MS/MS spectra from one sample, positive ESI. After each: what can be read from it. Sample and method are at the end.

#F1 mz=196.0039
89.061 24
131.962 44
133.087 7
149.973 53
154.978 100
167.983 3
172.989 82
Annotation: Reads as inorganic or metal-containing ion. Retention time: 21.8 min.

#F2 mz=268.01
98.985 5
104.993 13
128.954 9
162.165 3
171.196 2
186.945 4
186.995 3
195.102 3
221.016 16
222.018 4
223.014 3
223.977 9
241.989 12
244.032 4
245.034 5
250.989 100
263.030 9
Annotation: Reads as inorganic or metal-containing ion. This scan alone may not settle the call. Retention time: 22.0 min.

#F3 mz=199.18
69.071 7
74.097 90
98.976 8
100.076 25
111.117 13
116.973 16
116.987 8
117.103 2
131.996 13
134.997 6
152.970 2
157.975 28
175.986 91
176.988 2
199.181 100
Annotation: Small ions: 111.117 C8H15+, 100.076 C5H10NO+. Retention time: 22.0 min.

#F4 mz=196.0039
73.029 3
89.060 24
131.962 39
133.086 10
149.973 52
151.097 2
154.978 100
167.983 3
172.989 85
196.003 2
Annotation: Reads as inorganic or metal-containing ion. Retention time: 22.2 min.

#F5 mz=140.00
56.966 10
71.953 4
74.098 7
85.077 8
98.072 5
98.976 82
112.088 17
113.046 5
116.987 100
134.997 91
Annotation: Reads as inorganic or metal-containing ion. Retention time: 22.0 min.

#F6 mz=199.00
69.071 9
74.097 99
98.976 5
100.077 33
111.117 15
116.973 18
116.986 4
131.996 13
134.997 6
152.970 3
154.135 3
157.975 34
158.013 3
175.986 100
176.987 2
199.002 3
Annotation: Reads as metal adduct ion. Retention time: 21.5 min.

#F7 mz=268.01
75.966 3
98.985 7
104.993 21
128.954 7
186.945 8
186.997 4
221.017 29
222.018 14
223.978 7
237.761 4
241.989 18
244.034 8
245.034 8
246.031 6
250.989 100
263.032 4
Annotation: Reads as inorganic or metal-containing ion. This scan alone may not settle the call. Retention time: 21.6 min.

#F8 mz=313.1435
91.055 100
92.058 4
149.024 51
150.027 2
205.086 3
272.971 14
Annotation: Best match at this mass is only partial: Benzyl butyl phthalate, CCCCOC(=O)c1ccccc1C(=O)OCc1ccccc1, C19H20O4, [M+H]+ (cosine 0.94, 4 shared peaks). Small ions: 91.055 C7H7+. Possible markers: 91.055 (benzyl or tropylium). Retention time: 21.9 min.

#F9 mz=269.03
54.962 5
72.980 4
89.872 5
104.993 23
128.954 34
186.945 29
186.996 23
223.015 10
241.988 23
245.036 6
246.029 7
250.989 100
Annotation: Reads as inorganic or metal-containing ion. Retention time: 22.2 min.

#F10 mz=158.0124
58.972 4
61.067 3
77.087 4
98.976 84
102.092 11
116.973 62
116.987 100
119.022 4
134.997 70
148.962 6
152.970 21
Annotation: Reads as inorganic or metal-containing ion. Retention time: 21.8 min.

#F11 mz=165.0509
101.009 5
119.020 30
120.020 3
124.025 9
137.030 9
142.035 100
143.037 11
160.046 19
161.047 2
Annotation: Likely magnesium adduct ion: MgC6H9N2O2+. Retention time: 22.2 min.

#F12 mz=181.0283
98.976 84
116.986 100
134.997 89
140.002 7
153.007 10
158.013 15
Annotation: Likely calcium adduct ion: CaC6H9N2O2+. Retention time: 21.9 min.

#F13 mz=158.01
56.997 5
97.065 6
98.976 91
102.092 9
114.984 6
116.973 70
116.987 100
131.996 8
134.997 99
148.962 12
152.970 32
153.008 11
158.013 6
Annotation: Reads as inorganic or metal-containing ion. Retention time: 21.7 min.

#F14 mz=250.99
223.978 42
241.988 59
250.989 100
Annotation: Reads as inorganic or metal-containing ion. Retention time: 22.2 min.

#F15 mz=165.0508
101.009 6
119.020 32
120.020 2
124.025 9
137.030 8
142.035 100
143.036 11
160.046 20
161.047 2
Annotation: Likely magnesium adduct ion: MgC6H9N2O2+. Retention time: 21.9 min.

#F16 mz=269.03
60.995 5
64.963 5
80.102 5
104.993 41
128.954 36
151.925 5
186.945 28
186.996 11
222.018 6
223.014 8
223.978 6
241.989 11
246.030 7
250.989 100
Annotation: Reads as inorganic or metal-containing ion. Retention time: 21.6 min.

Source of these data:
MS platform: Q Exactive
Preparation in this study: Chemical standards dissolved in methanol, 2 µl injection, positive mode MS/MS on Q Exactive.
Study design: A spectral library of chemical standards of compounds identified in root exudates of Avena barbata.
Run details: extract: methanol; method: positive mode MS/MS, Q Exactive, 2 µl injection; run type: standard; material: chemical standards of root exudate compounds
Title: Library of exudate compounds
Tags: Exudates, compounds, LCMS
